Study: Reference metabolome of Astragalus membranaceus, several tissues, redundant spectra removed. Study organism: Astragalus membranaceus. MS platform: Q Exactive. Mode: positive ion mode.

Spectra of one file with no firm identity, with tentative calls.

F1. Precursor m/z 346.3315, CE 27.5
strong (>30%): 346.332 [precursor] 284.295 [C18H38NO+ loss of C2H6O2]
medium (5-30%): 88.076 [C4H10NO+] 102.092 [C5H12NO+] 70.066 [C4H8N+] 328.320 [C20H42NO2+ loss of H2O]
weak (<5%): 57.071 [C4H9+]
What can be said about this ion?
[M+H]+ of C20H43NO3; a weak lead is 2-[2-(2-hydroxyethoxy)ethyl-tetradecylamino]ethanol, CCCCCCCCCCCCCCN(CCO)CCOCCO or something close to it. Likely class: Organonitrogen compounds.
Structure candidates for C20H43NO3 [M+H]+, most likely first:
2-[2-(2-hydroxyethoxy)ethyl-tetradecylamino]ethanol, CCCCCCCCCCCCCCN(CCO)CCOCCO, p=0.63
not listed, p=0.37

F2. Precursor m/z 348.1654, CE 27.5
strong (>30%): 151.075 [C9H11O2+]
medium (5-30%): 85.029 [C4H5O2+] 169.086 [C9H13O3+] 119.049 [C8H7O+] 127.039 [C6H7O3+]
weak (<5%): 97.029 [C5H5O2+] 91.055 [C7H7+] 145.050 180.086
Best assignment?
Likely COc1cc(CCO)ccc1OC1OC(CO)C(O)C(O)C1O or a close isomer (C15H22O8, [M+NH4]+). Likely class: Organooxygen compounds.
Structure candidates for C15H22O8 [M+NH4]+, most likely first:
COc1cc(CCO)ccc1OC1OC(CO)C(O)C(O)C1O, p=0.12
COc1cc(CCOC2OC(CO)C(O)C(O)C2O)ccc1O, p=0.08
COc1ccc(CCO)cc1OC1OC(CO)C(O)C(O)C1O (in silico), p=0.03
not listed, p=0.77

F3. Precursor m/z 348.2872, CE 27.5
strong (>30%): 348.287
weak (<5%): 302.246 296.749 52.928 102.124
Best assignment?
Tentative composition C20H39NNaO2+.

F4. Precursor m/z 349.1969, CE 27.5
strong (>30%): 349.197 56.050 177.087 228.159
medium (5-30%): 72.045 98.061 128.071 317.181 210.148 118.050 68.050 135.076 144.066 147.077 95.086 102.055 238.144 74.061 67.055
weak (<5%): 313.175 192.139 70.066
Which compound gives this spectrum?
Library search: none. Formula: undetermined. Low-mass fragments fit 147.077 C5H11N2O3+, 144.066 C6H10NO3+, 128.071 C6H10NO2+, 118.050 C4H8NO3+, 102.055 C4H8NO2+, 98.061 C5H8NO+, 95.086 C7H11+, 74.061 C3H8NO+.

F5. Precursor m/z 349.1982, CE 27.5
strong (>30%): 349.199 [precursor]
medium (5-30%): 251.125 [C12H20NaO4+ loss of C6H10O]
weak (<5%): 91.055 [C7H7+] 145.101 [C11H13+] 81.071 [C6H9+] 131.086 [C10H11+] 119.086 [C9H11+] 67.055 [C5H7+] 275.201 [C18H27O2+ loss of H3NaO3] 105.071 [C8H9+] 107.086 [C8H11+] 79.055 [C6H7+] 93.071 [C7H9+] 95.086 [C7H11+] 57.034 [C3H5O+] 257.190 [C18H25O+ loss of H5NaO4] 69.071 [C5H9+] 133.101 [C10H13+] 159.117 [C12H15+] 135.117 [C10H15+] 173.134 [C13H17+] 149.096 [C10H13O+]
Which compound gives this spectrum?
C18H30NaO5+; most likely C18H30O5 as [M+Na]+. No structure assigned.

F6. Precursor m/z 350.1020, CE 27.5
strong (>30%): 350.102 [precursor]
medium (5-30%): 304.097 [C19H14NO3+ loss of CH2O2]
weak (<5%): 322.107 [C19H16NO4+ loss of CO] 320.091 [C19H14NO4+ loss of CH2O] 332.091 292.097 [C18H14NO3+ loss of C2H2O2] 138.055 [C7H8NO2+]
Which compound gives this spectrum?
C20H16NO5+; most likely C20H15NO5 as [M+H]+. No structure assigned.

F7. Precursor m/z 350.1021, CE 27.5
strong (>30%): 350.102 [precursor]
medium (5-30%): 304.098 [C19H14NO3+ loss of CH2O2]
weak (<5%): 322.108 [C19H16NO4+ loss of CO] 292.096 [C18H14NO3+ loss of C2H2O2] 320.092 [C19H14NO4+ loss of CH2O] 332.091 274.087 [C18H12NO2+ loss of C2H4O3]
Identity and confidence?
C20H16NO5+; most likely C20H15NO5 as [M+H]+. No structure assigned.

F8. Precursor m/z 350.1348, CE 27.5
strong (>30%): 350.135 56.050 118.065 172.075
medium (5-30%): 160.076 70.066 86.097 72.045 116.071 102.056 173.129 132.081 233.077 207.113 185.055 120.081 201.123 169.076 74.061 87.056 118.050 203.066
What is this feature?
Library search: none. Formula: undetermined. Low-mass fragments fit 132.081 C9H10N+, 120.081 C8H10N+, 118.065 C8H8N+, 118.050 C4H8NO3+, 116.071 C5H10NO2+, 102.056 C4H8NO2+, 87.056 C3H7N2O+, 86.097 C5H12N+.

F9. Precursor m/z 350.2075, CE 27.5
strong (>30%): 86.097 [C5H12N+] 120.081 [C8H10N+] 157.134 [C8H17N2O+] 185.129 [C9H17N2O2+]
medium (5-30%): 166.086 [C9H12NO2+] 219.113 [C12H15N2O2+] 191.118 [C11H15N2O+]
weak (<5%): 136.062 350.206 [precursor]
Which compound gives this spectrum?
Likely Ile-Ala-Phe, CCC(C)C(N)C(=O)NC(C)C(=O)NC(Cc1ccccc1)C(=O)O or a close isomer (C18H27N3O4, [M+H]+). Likely class: Polypeptides.
Structure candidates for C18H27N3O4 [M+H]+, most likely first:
Ile-Ala-Phe, CCC(C)C(N)C(=O)NC(C)C(=O)NC(Cc1ccccc1)C(=O)O, p=0.72
Leu-Ala-Phe, CC(C)CC(N)C(=O)NC(C)C(=O)NC(Cc1ccccc1)C(=O)O, p=0.06
not listed, p=0.22

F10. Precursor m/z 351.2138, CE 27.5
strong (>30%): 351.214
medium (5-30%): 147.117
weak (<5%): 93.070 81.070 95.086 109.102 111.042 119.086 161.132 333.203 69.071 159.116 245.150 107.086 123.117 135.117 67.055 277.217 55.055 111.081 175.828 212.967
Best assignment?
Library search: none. Tentative formulas, best first: C18H32NaO5+, score 0.37. Losses from the precursor: H2O to 333.203. Low-mass fragments fit 161.132 C12H17+, 147.117 C11H15+, 135.117 C10H15+, 123.117 C9H15+, 119.086 C9H11+, 111.081 C7H11O+, 109.102 C8H13+, 107.086 C8H11+, 95.086 C7H11+, 93.070 C7H9+, 81.070 C6H9+, 69.071 C5H9+.

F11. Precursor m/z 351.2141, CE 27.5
strong (>30%): 351.214 [precursor]
medium (5-30%): 71.086 [C5H11+] 67.055 [C5H7+] 277.216 [C18H29O2+ loss of H3NaO3] 81.071 [C6H9+] 93.071 [C7H9+] 79.055 [C6H7+] 107.086 [C8H11+] 105.070 [C8H9+]
weak (<5%): 109.101 [C8H13+] 99.081 [C6H11O+] 135.117 [C10H15+] 151.112 [C10H15O+] 95.086 [C7H11+] 121.101 [C9H13+] 147.117 [C11H15+] 119.085 [C9H11+] 133.101 [C10H13+] 55.055 [C4H7+] 57.034 [C3H5O+] 69.071 [C5H9+] 161.133 [C12H17+]
Identity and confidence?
Tentative composition C18H32NaO5+. The call may need more than this one scan.

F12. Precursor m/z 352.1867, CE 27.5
strong (>30%): 72.082 [C4H10N+] 166.086 [C9H12NO2+] 187.108 [C8H15N2O3+] 120.081 [C8H10N+]
medium (5-30%): 253.118 [C12H17N2O4+ loss of C5H9NO] 159.113 [C7H15N2O2+] 60.045 [C2H6NO+] 136.076 [C8H10NO+] 352.185 [precursor] 207.114 [C11H15N2O2+] 55.055 [C4H7+]
weak (<5%): 86.097 [C5H12N+] 235.108 70.066
Best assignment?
Likely Val-Ser-Phe, CC(C)C(N)C(=O)NC(CO)C(=O)NC(Cc1ccccc1)C(=O)O or a close isomer (C17H25N3O5, [M+H]+). Likely class: Polypeptides.
Structure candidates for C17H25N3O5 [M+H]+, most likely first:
Val-Ser-Phe, CC(C)C(N)C(=O)NC(CO)C(=O)NC(Cc1ccccc1)C(=O)O, p=0.74
not listed, p=0.26

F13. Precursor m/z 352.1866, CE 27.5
strong (>30%): 143.118 [C7H15N2O+] 86.097 [C5H12N+] 136.076 [C8H10NO+] 182.081 [C9H12NO3+]
medium (5-30%): 171.113 [C8H15N2O2+] 75.056 [C2H7N2O+] 165.055 [C9H9O3+] 101.071 [C4H9N2O+] 188.071 [C11H10NO2+] 56.050 [C3H6N+] 288.135 [C15H18N3O3+ loss of C2H8O2] 146.060 [C9H8NO+] 70.066 [C4H8N+] 74.061 [C3H8NO+] 130.065 [C9H8N+]
weak (<5%): 137.060 [C8H9O2+] 72.082 [C4H10N+] 123.044 [C7H7O2+] 352.189 [precursor] 159.092 [C10H11N2+] 69.071 [C5H9+] 120.081
What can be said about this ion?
[M+H]+ of C17H25N3O5; a weak lead is Gly-Ile-Tyr, CCC(C)C(NC(=O)CN)C(=O)NC(Cc1ccc(O)cc1)C(=O)O or something close to it.
Structure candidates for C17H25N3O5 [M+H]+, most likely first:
Gly-Leu-Tyr, CC(C)CC(NC(=O)CN)C(=O)NC(Cc1ccc(O)cc1)C(=O)O, p=0.20
Gly-Ile-Tyr, CCC(C)C(NC(=O)CN)C(=O)NC(Cc1ccc(O)cc1)C(=O)O, p=0.12
not listed, p=0.68

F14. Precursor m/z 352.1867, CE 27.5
strong (>30%): 159.113 [C7H15N2O2+] 72.082 [C4H10N+] 187.108 [C8H15N2O3+]
medium (5-30%): 120.081 [C8H10N+] 114.092 [C6H12NO+] 87.056 [C3H7N2O+] 60.045 [C2H6NO+] 166.086 [C9H12NO2+] 85.029 [C4H5O2+] 105.019 [C3H5O4+] 127.039 [C6H7O3+]
weak (<5%): 69.071 [C5H9+] 97.029 [C5H5O2+] 145.050 87.008 109.029 231.050
Which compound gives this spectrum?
Likely Ser-Val-Phe, CC(C)C(NC(=O)C(N)CO)C(=O)NC(Cc1ccccc1)C(=O)O or a close isomer (C17H25N3O5, [M+H]+). Likely class: Polypeptides.
Structure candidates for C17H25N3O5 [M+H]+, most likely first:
Ser-Val-Phe, CC(C)C(NC(=O)C(N)CO)C(=O)NC(Cc1ccccc1)C(=O)O, p=0.71
not listed, p=0.29

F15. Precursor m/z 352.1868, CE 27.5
strong (>30%): 159.113 [C7H15N2O2+] 72.082 [C4H10N+] 187.108 [C8H15N2O3+]
medium (5-30%): 120.081 [C8H10N+] 114.092 [C6H12NO+] 87.056 [C3H7N2O+] 60.045 [C2H6NO+] 166.086 [C9H12NO2+] 85.029 [C4H5O2+]
weak (<5%): 105.019 [C3H5O4+] 127.039 [C6H7O3+]
What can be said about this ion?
Likely Ser-Val-Phe, CC(C)C(NC(=O)C(N)CO)C(=O)NC(Cc1ccccc1)C(=O)O or a close isomer (C17H25N3O5, [M+H]+). Likely class: Polypeptides.
Structure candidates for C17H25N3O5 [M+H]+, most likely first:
Ser-Val-Phe, CC(C)C(NC(=O)C(N)CO)C(=O)NC(Cc1ccccc1)C(=O)O, p=0.71
not listed, p=0.29

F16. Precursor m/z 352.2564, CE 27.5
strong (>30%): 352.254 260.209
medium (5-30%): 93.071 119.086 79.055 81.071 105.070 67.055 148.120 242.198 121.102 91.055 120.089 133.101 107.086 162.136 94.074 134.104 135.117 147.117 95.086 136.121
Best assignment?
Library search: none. Formula: undetermined. Low-mass fragments fit 147.117 C11H15+, 135.117 C10H15+, 133.101 C10H13+, 121.102 C9H13+, 119.086 C9H11+, 107.086 C8H11+, 105.070 C8H9+, 95.086 C7H11+, 93.071 C7H9+, 91.055 C7H7+, 79.055 C6H7+.

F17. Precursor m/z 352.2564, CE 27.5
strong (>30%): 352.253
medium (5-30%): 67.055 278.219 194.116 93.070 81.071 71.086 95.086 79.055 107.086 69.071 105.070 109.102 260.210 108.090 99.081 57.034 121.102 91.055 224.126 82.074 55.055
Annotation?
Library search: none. Formula: undetermined. Low-mass fragments fit 121.102 C9H13+, 109.102 C8H13+, 107.086 C8H11+, 105.070 C8H9+, 99.081 C6H11O+, 95.086 C7H11+, 93.070 C7H9+, 91.055 C7H7+.

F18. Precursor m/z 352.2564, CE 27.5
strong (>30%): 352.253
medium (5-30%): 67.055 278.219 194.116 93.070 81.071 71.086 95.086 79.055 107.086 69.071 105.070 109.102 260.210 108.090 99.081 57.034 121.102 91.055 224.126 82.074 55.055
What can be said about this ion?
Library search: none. Formula: undetermined. Low-mass fragments fit 121.102 C9H13+, 109.102 C8H13+, 107.086 C8H11+, 105.070 C8H9+, 99.081 C6H11O+, 95.086 C7H11+, 93.070 C7H9+, 91.055 C7H7+.

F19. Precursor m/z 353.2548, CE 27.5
strong (>30%): 114.092 [C6H12NO+] 309.265 [C17H33N4O+ loss of CO2] 353.253 [precursor] 81.071 [C6H9+] 113.108 [C6H13N2+] 156.113 [C7H14N3O+] 173.140 [C7H17N4O+] 69.071 [C5H9+]
medium (5-30%): 115.087 [C5H11N2O+] 95.086 [C7H11+] 182.154 [C11H20NO+] 131.118 [C6H15N2O+]
weak (<5%): 72.081 [C4H10N+] 72.045
Which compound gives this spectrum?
C18H33N4O3+; most likely C18H32N4O3 as [M+H]+. No structure assigned.

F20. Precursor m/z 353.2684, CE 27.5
strong (>30%): 261.221 [C18H29O+ loss of C3H8O3] 81.071 [C6H9+] 95.086 [C7H11+] 67.055 [C5H7+] 93.070 [C7H9+] 107.086 [C8H11+] 353.269 [precursor] 121.101 [C9H13+] 79.055 [C6H7+] 243.211 [C18H27+] 109.102 [C8H13+] 135.117 [C10H15+]
medium (5-30%): 149.133 [C11H17+] 159.117 [C12H15+] 335.258 [C21H35O3+ loss of H2O] 163.148 [C12H19+] 131.086 [C10H11+] 161.132 [C12H17+] 145.101 [C11H13+] 133.101 [C10H13+] 123.117 [C9H15+] 173.132 [C13H17+]
Identity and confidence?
A weak lead: MG 18:3, C21H36O4, [M+H]+.

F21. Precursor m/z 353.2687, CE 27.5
strong (>30%): 261.221 [C18H29O+ loss of C3H8O3] 81.071 [C6H9+] 95.086 [C7H11+] 67.055 [C5H7+] 93.071 [C7H9+] 107.086 [C8H11+] 121.101 [C9H13+] 135.117 [C10H15+] 336.290 353.268 [precursor] 79.055 [C6H7+] 109.102 [C8H13+] 243.211 [C18H27+]
medium (5-30%): 149.133 [C11H17+] 131.086 [C10H11+] 145.101 [C11H13+] 163.148 [C12H19+] 133.101 [C10H13+] 173.133 [C13H17+] 83.086 [C6H11+] 105.070 [C8H9+] 119.086 [C9H11+]
Annotation?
A weak lead: MG 18:3, C21H36O4, [M+H]+.

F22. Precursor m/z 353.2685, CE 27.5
strong (>30%): 261.221 [C18H29O+ loss of C3H8O3] 81.071 [C6H9+] 95.086 [C7H11+] 353.268 [precursor] 67.055 [C5H7+] 93.070 [C7H9+] 109.101 [C8H13+] 121.101 [C9H13+] 135.117 [C10H15+] 107.086 [C8H11+]
medium (5-30%): 123.117 [C9H15+] 243.210 [C18H27+] 79.055 [C6H7+] 149.133 [C11H17+] 335.258 [C21H35O3+ loss of H2O] 133.101 [C10H13+] 131.086 [C10H11+] 119.086 [C9H11+] 69.071 [C5H9+] 173.133 [C13H17+] 105.071 [C8H9+] 163.149 [C12H19+]
Identity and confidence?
A weak lead: MG 18:3, C21H36O4, [M+H]+.
